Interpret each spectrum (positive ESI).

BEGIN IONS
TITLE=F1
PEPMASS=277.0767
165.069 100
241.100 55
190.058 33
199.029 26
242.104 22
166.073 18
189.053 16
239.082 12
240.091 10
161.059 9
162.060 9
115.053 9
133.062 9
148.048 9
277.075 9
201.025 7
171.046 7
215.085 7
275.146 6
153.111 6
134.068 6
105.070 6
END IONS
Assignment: Mass differences fit HCl to 241.100, C6H6 to 199.029. tR 5.7 min.

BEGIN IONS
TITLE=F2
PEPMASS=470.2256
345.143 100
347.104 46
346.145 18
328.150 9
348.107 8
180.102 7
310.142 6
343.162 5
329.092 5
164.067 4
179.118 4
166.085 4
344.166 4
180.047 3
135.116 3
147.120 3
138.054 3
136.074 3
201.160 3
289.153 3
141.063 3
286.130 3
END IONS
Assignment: Ion formula probably C23H36NO7S+. Another ion of the same compound would help confirm this. Some main peaks are unassigned, so the spectrum may be mixed. tR 5.7 min.

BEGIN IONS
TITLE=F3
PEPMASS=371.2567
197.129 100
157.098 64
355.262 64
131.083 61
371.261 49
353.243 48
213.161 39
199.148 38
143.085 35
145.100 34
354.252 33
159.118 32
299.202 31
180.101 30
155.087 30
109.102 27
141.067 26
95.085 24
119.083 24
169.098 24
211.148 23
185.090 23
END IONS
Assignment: Ion formula probably C19H35N2O5+. tR 5.8 min.
Peak assignments: 95.085 C7H11+ | 109.102 C8H13+ | 119.083 C4H11N2O2+ | 131.083 C5H11N2O2+ | 141.067 C6H9N2O2+ | 143.085 C11H11+ | 155.087 C12H11+ | 157.098 C7H13N2O2+ | 159.118 C12H15+ | 169.098 C8H13N2O2+ | 197.129 C10H17N2O2+ | 199.148 C15H19+ | 211.148 C16H19+ | 213.161 C11H21N2O2+ | 353.243 C19H33N2O4+ (loss of H2O)

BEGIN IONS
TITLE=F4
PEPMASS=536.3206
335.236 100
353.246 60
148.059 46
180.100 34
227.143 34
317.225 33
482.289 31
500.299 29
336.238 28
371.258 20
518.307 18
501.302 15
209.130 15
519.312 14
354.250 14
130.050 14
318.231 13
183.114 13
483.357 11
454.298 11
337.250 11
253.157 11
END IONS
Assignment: Ion C29H46NO8+, likely [M+H]+ of C29H45NO8; structure open. tR 5.8 min.

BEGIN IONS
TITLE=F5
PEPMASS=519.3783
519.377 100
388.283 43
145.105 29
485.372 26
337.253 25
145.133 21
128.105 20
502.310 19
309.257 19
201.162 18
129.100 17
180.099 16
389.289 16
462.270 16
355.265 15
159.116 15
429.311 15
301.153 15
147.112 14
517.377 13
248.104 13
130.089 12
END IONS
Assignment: Ion formula probably C30H51N2O5+. A better scan would help confirm this. tR 5.9 min.

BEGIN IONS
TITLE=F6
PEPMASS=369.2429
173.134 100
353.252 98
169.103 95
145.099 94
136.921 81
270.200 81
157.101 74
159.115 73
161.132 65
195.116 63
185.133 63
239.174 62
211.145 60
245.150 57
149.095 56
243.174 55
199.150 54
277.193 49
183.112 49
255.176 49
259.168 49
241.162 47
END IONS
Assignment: Ion formula probably C24H33O3+. Another ion of the same compound would help confirm this. tR 6.0 min.

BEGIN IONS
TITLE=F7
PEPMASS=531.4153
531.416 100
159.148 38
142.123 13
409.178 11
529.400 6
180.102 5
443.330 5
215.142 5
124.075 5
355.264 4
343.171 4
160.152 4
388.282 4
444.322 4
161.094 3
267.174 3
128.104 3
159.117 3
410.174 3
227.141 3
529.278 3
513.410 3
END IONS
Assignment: Unknown. tR 6.0 min.

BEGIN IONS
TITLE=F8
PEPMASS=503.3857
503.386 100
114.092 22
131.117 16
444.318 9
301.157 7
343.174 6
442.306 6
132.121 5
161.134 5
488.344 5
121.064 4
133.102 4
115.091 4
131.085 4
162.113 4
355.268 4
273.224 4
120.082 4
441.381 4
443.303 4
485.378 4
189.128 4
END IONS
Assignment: Ion C30H51N2O4+, likely [M+H]+ of C30H50N2O4; structure open. A better scan would help confirm this. tR 6.2 min.
Peak assignments: 114.092 C6H12NO+ | 120.082 C8H10N+ | 121.064 C8H9O+ | 131.085 C10H11+ | 131.117 C6H15N2O+ | 133.102 C10H13+ | 161.134 C12H17+ | 162.113 C7H16NO3+ | 189.128 C13H17O+ | 273.224 C19H29O+ | 355.268 C24H35O2+ | 485.378 C30H49N2O3+ (loss of H2O) | 503.386 precursor

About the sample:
Organisms in the study include: Homo sapiens, Rattus norvegicus
Acquired on: maXis
Preparation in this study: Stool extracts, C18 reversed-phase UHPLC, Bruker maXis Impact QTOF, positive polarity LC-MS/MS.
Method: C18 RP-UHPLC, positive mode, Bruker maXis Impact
Material: stool
Data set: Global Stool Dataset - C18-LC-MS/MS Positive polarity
